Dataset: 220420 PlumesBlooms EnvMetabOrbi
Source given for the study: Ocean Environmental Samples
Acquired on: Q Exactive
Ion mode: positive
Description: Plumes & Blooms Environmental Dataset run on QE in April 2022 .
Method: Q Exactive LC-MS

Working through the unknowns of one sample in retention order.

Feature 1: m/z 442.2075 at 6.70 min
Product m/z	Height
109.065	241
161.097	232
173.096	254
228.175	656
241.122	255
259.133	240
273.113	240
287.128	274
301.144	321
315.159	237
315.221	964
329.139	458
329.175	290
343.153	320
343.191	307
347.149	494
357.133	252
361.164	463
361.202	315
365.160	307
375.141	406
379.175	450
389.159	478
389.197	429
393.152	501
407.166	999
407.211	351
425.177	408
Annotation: Ion formula C21H32NO9+; adduct and structure open. Estimated probability 1.00.
Peak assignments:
  389.159 C21H25O7+ (loss of 2 H2O + NH3)
  379.175 C20H27O7+ (loss of CH5NO2)
  365.160 C19H25O7+ (loss of C2H7NO2)
  361.164 C20H25O6+ (loss of CH7NO3)
  357.133 C20H21O6+ (loss of CH11NO3)
  347.149 C19H23O6+ (loss of C2H9NO3)
  329.175 C20H25O4+
  329.139 C19H21O5+
  315.159 C19H23O4+
  301.144 C18H21O4+
  259.133 C16H19O3+
  241.122 C16H17O2+
  228.175 C16H22N+
  173.096 C12H13O+
  161.097 C11H13O+
  109.065 C7H9O+

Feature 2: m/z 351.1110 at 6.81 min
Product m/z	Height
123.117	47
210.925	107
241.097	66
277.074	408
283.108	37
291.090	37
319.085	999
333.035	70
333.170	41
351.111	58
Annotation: Neutral losses: CH4O to 319.085. Formula candidates: C17H20ClN2O4+ 0.32. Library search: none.

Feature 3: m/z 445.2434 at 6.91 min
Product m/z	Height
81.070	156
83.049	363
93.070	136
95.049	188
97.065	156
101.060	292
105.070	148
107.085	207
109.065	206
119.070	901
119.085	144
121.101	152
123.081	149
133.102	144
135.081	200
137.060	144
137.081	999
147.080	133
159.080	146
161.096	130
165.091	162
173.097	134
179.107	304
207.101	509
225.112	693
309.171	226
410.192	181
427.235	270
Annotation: Tentative composition C22H37O9+. Estimated probability 0.85.
Peak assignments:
  309.171 C17H25O5+
  225.112 C12H17O4+
  207.101 C12H15O3+
  179.107 C11H15O2+
  173.097 C12H13O+
  165.091 C10H13O2+
  161.096 C11H13O+
  159.080 C11H11O+
  147.080 C10H11O+
  137.081 C5H13O4+
  137.060 C8H9O2+
  135.081 C9H11O+
  133.102 C10H13+
  123.081 C8H11O+
  121.101 C9H13+
  119.085 C9H11+
  119.070 C5H11O3+
  109.065 C7H9O+
  107.085 C8H11+
  105.070 C8H9+
  101.060 C5H9O2+
  97.065 C6H9O+
  95.049 C6H7O+
  93.070 C7H9+
  83.049 C5H7O+
  81.070 C6H9+

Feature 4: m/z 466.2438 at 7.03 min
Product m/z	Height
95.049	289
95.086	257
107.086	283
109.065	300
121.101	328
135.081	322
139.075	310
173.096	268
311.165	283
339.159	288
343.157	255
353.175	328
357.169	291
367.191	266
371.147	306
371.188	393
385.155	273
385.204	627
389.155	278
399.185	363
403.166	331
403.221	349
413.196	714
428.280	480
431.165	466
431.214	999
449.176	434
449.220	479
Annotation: Ion formula C24H36NO8+; adduct and structure open. Estimated probability 0.98.
Peak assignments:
  413.196 C24H29O6+ (loss of 2 H2O + NH3)
  403.221 C19H33NO8+•
  367.191 C23H27O4+ (loss of CH9NO4)
  357.169 C21H25O5+
  353.175 C22H25O4+
  339.159 C21H23O4+
  173.096 C12H13O+
  139.075 C8H11O2+
  135.081 C9H11O+
  121.101 C9H13+
  109.065 C7H9O+
  107.086 C8H11+
  95.086 C7H11+
  95.049 C6H7O+

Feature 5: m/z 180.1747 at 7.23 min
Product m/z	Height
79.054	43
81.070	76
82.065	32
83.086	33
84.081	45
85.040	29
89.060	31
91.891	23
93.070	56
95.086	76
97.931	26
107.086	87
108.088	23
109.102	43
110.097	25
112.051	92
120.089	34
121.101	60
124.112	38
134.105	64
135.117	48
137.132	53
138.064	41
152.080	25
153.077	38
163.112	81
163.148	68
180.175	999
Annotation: Likely formula C12H21N ([M+H]+, ion C12H22N+). Estimated probability 0.73.
Peak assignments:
  180.175 C12H22N+ (precursor)
  163.148 C12H19+ (loss of NH3)
  137.132 C10H17+ (loss of C2H5N)
  135.117 C10H15+ (loss of C2H7N)
  124.112 C8H14N+ (loss of C4H8)
  121.101 C9H13+ (loss of C3H9N)
  110.097 C7H12N+ (loss of C5H10)
  109.102 C8H13+ (loss of C4H9N)
  107.086 C8H11+ (loss of C4H11N)
  95.086 C7H11+ (loss of C5H11N)
  93.070 C7H9+ (loss of C5H13N)
  84.081 C5H10N+ (loss of C7H12)
  83.086 C6H11+ (loss of C6H11N)
  82.065 C5H8N+ (loss of C7H14)
  81.070 C6H9+ (loss of C6H13N)
  79.054 C6H7+
Possible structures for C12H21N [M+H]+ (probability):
  22% rimantadine, CC(N)C12CC3CC(CC(C3)C1)C2
  78% not listed

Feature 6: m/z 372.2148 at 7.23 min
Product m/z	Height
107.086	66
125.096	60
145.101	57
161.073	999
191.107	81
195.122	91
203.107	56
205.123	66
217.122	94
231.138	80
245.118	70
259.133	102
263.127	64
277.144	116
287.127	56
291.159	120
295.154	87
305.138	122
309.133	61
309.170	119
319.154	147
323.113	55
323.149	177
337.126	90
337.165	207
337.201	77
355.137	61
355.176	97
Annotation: Likely calcium adduct ion: CaC14H35N3O4Na+. Estimated probability 0.66.

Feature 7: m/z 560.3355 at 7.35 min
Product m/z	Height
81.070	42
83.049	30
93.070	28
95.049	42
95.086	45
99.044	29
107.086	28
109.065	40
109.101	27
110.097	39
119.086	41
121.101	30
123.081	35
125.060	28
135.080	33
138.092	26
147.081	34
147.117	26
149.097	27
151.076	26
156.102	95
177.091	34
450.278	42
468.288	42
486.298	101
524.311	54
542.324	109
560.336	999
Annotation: Formula candidates: C28H51NO8P+ 0.87. The first would be C28H50NO8P as [M+H]+. Under C28H51NO8P+: main product ions: 542.324 C28H49NO7P+, 486.298 C25H45NO6P+, 468.288 C25H43NO5P+, 450.278 C25H41NO4P+, 177.091 C11H13O2+, 156.102 C8H14NO2+, 151.076 C9H11O2+, 149.097 C10H13O+, 147.117 C11H15+, 147.081 C10H11O+, 138.092 C8H12NO+, 135.080 C9H11O+, 125.060 C7H9O2+, 123.081 C8H11O+, 121.101 C9H13+, 119.086 C9H11+, 110.097 C7H12N+, 109.101 C8H13+, 109.065 C7H9O+, 107.086 C8H11+, 99.044 C5H7O2+, 95.086 C7H11+, 95.049 C6H7O+, 93.070 C7H9+, 83.049 C5H7O+, 81.070 C6H9+. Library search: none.

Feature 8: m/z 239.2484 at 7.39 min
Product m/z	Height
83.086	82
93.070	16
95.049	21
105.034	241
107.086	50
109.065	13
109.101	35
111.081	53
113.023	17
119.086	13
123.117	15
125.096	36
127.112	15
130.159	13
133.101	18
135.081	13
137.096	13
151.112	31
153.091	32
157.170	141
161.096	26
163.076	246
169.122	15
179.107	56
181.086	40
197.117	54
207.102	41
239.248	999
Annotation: Tentative composition C15H31N2+. The call may need more than this one scan.

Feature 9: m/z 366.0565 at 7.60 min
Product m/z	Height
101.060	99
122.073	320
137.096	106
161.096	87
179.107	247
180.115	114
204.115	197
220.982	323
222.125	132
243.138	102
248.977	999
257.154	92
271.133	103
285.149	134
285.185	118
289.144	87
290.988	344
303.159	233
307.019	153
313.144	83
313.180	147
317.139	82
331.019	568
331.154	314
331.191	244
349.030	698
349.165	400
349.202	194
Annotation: Neutral losses: NH3 to 349.030, H2O + NH3 to 331.019. By mass alone: 137.096 C9H13O+, 101.060 C5H9O2+. Formula candidates: C17H17ClNO4S+ 0.29; C10H18NNaO10P+ 0.24. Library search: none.

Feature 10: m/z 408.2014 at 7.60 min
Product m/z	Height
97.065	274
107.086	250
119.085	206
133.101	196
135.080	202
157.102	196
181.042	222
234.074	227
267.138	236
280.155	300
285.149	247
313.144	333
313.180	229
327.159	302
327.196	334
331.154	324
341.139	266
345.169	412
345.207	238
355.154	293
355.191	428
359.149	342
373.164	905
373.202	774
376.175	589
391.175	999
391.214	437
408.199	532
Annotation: Neutral losses: NH3 to 391.175, CH4O to 376.175, H2O + NH3 to 373.164. By mass alone: 157.102 C12H13+, 135.080 C9H11O+, 133.101 C10H13+, 119.085 C9H11+, 107.086 C8H11+, 97.065 C6H9O+. Formula: undetermined. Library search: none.

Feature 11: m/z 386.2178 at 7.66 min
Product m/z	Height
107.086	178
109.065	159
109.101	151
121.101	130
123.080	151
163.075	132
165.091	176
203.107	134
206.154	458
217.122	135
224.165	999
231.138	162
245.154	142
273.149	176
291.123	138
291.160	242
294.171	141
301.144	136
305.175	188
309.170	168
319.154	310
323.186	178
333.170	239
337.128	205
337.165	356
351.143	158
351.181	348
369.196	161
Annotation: Likely formula C19H31NO7 ([M+H]+, ion C19H32NO7+). Estimated probability 0.87.
Peak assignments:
  351.181 C19H27O6+ (loss of H2O + NH3)
  337.165 C18H25O6+ (loss of CH7NO)
  333.170 C19H25O5+ (loss of 2 H2O + NH3)
  323.186 C18H27O5+ (loss of CH5NO2)
  319.154 C18H23O5+ (loss of CH9NO2)
  309.170 C17H25O5+ (loss of C2H7NO2)
  305.175 C18H25O4+ (loss of CH7NO3)
  301.144 C18H21O4+ (loss of CH11NO3)
  294.171 C16H24NO4+ (loss of C3H8O3)
  291.160 C17H23O4+ (loss of C2H9NO3)
  291.123 C16H19O5+ (loss of C3H13NO2)
  273.149 C17H21O3+
  245.154 C16H21O2+
  224.165 C13H22NO2+
  206.154 C13H20NO+
  203.107 C13H15O2+
  165.091 C10H13O2+
  163.075 C10H11O2+
  123.080 C8H11O+
  121.101 C9H13+
  109.101 C8H13+
  109.065 C7H9O+
  107.086 C8H11+

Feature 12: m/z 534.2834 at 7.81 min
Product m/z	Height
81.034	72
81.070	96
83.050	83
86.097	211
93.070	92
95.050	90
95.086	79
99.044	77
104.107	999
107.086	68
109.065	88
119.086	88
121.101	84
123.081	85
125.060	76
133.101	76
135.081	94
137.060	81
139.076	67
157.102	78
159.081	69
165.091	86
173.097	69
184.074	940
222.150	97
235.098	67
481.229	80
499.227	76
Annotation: By mass alone: 165.091 C10H13O2+, 157.102 C12H13+, 139.076 C8H11O2+, 137.060 C8H9O2+, 135.081 C9H11O+, 133.101 C10H13+, 125.060 C7H9O2+, 123.081 C8H11O+, 121.101 C9H13+, 119.086 C9H11+, 109.065 C7H9O+, 107.086 C8H11+, 104.107 C5H14NO+, 99.044 C5H7O2+, 95.086 C7H11+, 95.050 C6H7O+, 93.070 C7H9+, 86.097 C5H12N+, 83.050 C5H7O+, 81.070 C6H9+, 81.034 C5H5O+. Formula candidates: C25H45NO9P+ 0.48. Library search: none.

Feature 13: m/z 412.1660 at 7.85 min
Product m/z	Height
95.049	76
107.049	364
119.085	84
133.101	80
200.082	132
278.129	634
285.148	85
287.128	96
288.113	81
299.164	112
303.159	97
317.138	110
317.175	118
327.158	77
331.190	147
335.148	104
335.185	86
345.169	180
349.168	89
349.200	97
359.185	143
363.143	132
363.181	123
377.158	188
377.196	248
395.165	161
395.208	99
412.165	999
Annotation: Ion formula C25H22N3O3+; adduct and structure open. This scan alone may not settle the call.

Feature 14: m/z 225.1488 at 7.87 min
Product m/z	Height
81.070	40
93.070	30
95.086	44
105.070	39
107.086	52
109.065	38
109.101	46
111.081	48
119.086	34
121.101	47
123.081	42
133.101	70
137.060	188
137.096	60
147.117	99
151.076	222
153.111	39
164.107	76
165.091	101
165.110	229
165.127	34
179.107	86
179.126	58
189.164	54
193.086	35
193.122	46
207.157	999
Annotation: Likely formula C13H20O3 ([M+H]+, ion C13H21O3+).

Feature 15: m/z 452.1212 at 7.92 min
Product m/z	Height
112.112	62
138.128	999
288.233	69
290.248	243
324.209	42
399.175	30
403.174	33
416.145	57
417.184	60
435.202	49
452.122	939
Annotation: By mass alone: 138.128 C9H16N+, 112.112 C7H14N+. Formula: undetermined. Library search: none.

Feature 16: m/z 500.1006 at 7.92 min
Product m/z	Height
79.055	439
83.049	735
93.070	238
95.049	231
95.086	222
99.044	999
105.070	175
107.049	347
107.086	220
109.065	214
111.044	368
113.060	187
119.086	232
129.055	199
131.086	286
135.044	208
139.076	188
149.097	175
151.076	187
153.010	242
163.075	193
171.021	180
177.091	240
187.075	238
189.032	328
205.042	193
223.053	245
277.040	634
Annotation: By mass alone: 151.076 C9H11O2+, 149.097 C10H13O+, 139.076 C8H11O2+, 131.086 C10H11+, 129.055 C6H9O3+, 119.086 C9H11+, 113.060 C6H9O2+, 111.044 C6H7O2+, 109.065 C7H9O+, 107.086 C8H11+, 107.049 C7H7O+, 105.070 C8H9+, 99.044 C5H7O2+, 95.086 C7H11+, 95.049 C6H7O+, 93.070 C7H9+, 83.049 C5H7O+, 79.055 C6H7+. Formula: undetermined. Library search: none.

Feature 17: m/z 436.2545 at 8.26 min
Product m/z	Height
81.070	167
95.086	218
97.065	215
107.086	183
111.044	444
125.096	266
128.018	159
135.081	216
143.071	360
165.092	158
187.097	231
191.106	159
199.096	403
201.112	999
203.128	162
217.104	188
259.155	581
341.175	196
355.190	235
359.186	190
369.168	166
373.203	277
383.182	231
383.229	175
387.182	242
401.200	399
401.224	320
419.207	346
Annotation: Tentative composition C20H38NO9+. Estimated probability 0.56.
Peak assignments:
  383.229 C17H35O9+ (loss of C3H3N)
  259.155 C13H23O5+
  203.128 C10H19O4+
  201.112 C10H17O4+
  199.096 C10H15O4+
  191.106 C12H15O2+
  187.097 C9H15O4+
  165.092 C10H13O2+
  143.071 C7H11O3+
  135.081 C9H11O+
  125.096 C8H13O+
  111.044 C6H7O2+
  107.086 C8H11+
  97.065 C6H9O+
  95.086 C7H11+
  81.070 C6H9+

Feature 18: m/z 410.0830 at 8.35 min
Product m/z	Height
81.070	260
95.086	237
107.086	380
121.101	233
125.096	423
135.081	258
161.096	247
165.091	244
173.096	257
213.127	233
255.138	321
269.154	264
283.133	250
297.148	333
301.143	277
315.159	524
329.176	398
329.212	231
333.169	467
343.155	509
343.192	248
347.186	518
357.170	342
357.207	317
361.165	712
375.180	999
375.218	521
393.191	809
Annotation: By mass alone: 173.096 C12H13O+, 135.081 C9H11O+, 125.096 C8H13O+, 121.101 C9H13+, 107.086 C8H11+, 95.086 C7H11+, 81.070 C6H9+. Formula: undetermined. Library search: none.

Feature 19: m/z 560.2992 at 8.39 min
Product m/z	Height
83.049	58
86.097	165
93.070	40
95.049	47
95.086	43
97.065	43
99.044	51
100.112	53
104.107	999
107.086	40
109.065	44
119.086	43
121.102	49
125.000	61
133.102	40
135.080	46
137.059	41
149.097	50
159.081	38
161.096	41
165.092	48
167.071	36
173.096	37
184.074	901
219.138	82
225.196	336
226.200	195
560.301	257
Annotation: Tentative composition C27H47NO9P+. The call may need more than this one scan. Estimated probability 0.50.
Peak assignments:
  560.301 C27H47NO9P+ (precursor)
  219.138 C14H19O2+
  184.074 C5H15NO4P+
  165.092 C10H13O2+
  161.096 C11H13O+
  149.097 C10H13O+
  137.059 C8H9O2+
  135.080 C9H11O+
  133.102 C10H13+
  125.000 C2H6O4P+
  121.102 C9H13+
  119.086 C9H11+
  109.065 C7H9O+
  104.107 C5H14NO+
  100.112 C6H14N+
  99.044 C5H7O2+
  97.065 C6H9O+
  95.086 C7H11+
  95.049 C6H7O+
  93.070 C7H9+
  86.097 C5H12N+
  83.049 C5H7O+
